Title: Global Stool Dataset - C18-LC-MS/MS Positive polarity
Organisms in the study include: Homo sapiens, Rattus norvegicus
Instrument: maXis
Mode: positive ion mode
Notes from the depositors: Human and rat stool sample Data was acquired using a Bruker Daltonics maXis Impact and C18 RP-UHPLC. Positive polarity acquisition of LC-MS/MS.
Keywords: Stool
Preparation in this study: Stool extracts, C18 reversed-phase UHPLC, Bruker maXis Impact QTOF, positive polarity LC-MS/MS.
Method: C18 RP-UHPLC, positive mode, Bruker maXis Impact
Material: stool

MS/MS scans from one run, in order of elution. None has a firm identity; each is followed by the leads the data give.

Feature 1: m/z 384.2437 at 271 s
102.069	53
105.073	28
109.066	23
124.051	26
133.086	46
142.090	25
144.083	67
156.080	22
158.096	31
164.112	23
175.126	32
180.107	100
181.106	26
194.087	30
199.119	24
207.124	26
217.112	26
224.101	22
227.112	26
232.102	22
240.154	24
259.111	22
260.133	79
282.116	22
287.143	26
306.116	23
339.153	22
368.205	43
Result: Fragments with one fitting formula: 158.096 C11H12N+, 156.080 C11H10N+. No confident formula. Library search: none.

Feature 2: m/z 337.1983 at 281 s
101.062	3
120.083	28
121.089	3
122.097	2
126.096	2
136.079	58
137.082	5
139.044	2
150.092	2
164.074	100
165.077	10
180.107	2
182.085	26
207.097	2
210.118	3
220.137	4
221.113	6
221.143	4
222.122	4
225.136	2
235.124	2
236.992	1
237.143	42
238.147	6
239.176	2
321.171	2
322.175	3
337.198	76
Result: Candidate ion formulas, none certain: C15H33N2O2S2+ (score 0.11, explains 81%). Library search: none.

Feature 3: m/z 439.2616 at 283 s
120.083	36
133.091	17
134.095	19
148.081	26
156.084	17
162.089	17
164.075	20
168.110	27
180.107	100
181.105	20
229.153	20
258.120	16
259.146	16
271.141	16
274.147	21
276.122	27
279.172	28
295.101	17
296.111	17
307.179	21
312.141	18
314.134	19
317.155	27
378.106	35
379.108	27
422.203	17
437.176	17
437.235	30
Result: No confident formula. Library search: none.

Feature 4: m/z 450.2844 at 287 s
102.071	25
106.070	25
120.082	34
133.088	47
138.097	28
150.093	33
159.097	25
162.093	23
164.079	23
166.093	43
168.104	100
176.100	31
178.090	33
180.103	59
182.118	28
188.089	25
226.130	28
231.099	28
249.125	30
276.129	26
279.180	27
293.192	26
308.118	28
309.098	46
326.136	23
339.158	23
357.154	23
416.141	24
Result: Fragments with one fitting formula: 120.082 C8H10N+. No confident formula. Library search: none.

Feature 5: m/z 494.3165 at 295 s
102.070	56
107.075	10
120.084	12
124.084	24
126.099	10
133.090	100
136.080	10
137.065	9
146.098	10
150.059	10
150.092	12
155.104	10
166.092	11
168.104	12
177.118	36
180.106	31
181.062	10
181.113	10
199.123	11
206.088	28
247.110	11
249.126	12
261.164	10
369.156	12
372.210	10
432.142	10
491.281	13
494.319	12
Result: Fragments with one fitting formula: 150.092 C9H12NO+. No confident formula. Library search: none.

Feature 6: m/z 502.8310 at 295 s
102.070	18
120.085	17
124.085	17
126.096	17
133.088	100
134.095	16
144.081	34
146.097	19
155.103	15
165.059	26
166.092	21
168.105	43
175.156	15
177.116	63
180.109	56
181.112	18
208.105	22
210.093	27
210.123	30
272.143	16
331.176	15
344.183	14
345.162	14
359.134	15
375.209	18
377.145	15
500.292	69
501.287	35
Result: Fragments with one fitting formula: 146.097 C10H12N+, 144.081 C10H10N+. No confident formula. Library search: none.

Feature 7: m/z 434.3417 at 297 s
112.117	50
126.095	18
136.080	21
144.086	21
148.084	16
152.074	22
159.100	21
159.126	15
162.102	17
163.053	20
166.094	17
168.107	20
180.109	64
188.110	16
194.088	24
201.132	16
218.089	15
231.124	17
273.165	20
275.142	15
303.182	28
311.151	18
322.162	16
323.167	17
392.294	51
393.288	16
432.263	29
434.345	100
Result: Precursor loses C3H6 to 392.294. No confident formula. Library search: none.

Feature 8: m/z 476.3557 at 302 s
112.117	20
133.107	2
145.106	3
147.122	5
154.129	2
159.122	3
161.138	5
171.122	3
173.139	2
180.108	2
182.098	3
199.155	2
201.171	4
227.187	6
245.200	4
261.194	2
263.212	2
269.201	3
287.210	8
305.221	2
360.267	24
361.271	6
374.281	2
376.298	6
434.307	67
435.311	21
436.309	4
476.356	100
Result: Precursor loses C3H6 to 434.307. Fragments with one fitting formula: 161.138 C6H17N4O+. No confident formula. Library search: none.

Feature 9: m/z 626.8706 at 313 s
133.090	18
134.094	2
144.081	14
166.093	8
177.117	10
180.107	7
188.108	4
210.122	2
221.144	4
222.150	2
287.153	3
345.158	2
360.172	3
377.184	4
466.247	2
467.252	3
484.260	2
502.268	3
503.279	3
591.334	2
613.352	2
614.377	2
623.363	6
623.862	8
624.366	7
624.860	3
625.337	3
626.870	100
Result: Fragments with one fitting formula: 144.081 C10H10N+. No confident formula. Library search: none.

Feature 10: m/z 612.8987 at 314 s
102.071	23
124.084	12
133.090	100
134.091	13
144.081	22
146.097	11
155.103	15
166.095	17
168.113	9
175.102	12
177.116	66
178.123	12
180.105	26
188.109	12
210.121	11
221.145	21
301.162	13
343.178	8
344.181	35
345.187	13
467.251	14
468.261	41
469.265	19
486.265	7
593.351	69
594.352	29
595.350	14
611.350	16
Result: Fragments with one fitting formula: 146.097 C10H12N+, 144.081 C10H10N+. No confident formula. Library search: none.

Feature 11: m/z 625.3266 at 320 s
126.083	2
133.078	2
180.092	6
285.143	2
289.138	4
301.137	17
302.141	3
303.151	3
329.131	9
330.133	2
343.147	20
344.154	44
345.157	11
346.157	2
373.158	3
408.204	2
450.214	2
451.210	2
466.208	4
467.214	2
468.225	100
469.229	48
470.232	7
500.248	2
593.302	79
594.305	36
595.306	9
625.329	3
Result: Ion formula probably C38H45N2O6+. Estimated probability 0.53.
Peak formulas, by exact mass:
289.138: C12H21N2O6+
301.137: C13H21N2O6+
329.131: C26H17+
343.147: C27H19+
593.302: C37H41N2O5+ loss of CH4O
625.329: C38H45N2O6+ (precursor)

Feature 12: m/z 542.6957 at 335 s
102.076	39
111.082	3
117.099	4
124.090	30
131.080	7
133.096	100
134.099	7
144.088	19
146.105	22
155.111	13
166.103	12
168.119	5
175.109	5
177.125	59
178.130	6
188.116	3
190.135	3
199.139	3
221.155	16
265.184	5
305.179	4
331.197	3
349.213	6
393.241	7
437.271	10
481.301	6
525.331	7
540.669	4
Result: Fragments with one fitting formula: 133.096 C5H13N2O2+, 131.080 C5H11N2O2+. No confident formula. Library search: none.

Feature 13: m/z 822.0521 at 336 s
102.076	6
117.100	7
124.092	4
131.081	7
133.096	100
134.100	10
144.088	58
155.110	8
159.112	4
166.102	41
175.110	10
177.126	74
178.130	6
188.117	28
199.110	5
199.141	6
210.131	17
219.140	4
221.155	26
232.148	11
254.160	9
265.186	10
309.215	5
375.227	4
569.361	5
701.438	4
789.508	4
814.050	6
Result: Fragments with one fitting formula: 133.096 C5H13N2O2+, 131.081 C5H11N2O2+. No confident formula. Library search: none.

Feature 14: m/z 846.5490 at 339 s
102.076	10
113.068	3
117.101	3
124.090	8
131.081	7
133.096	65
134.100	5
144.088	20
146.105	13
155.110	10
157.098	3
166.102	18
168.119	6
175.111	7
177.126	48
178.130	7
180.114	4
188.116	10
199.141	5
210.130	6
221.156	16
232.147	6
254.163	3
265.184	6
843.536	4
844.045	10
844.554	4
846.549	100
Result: Fragments with one fitting formula: 133.096 C5H13N2O2+, 117.101 C5H13N2O+. No confident formula. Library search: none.

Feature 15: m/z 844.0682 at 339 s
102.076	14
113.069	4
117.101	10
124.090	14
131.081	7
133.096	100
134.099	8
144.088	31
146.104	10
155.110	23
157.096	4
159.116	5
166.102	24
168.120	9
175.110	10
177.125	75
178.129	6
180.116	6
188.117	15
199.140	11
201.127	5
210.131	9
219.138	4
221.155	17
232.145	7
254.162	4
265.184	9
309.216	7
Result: Fragments with one fitting formula: 133.096 C5H13N2O2+, 131.081 C5H11N2O2+, 117.101 C5H13N2O+. No confident formula. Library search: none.

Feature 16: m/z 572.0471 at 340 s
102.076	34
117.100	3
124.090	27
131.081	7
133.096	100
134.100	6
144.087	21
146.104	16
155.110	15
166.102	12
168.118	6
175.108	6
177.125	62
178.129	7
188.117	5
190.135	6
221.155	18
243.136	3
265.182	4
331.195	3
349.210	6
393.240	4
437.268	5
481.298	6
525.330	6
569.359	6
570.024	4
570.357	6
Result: Fragments with one fitting formula: 133.096 C5H13N2O2+, 131.081 C5H11N2O2+. No confident formula. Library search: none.

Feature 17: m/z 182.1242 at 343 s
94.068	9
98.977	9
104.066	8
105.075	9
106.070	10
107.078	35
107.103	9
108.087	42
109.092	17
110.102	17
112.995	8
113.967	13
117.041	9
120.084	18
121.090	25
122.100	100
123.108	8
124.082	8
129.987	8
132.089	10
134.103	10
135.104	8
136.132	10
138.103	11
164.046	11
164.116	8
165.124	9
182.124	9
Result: No confident formula. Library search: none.

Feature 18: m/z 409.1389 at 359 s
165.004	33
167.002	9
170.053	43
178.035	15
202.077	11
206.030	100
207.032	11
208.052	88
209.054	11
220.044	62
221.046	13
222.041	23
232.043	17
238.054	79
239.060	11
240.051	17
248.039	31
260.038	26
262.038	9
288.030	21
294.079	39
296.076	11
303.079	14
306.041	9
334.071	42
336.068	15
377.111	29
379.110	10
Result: Precursor loses CH4O to 377.111. Candidate ion formulas, none certain: C20H20F3N2O4+ (score 0.15, explains 96%). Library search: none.

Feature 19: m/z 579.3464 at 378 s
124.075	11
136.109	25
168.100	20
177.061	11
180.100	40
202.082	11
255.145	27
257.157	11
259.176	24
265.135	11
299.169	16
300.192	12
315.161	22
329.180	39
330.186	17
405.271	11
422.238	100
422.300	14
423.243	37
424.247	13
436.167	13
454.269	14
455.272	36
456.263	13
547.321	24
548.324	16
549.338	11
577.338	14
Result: Precursor loses CH2O to 549.338, CH4O to 547.321. No confident formula. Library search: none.
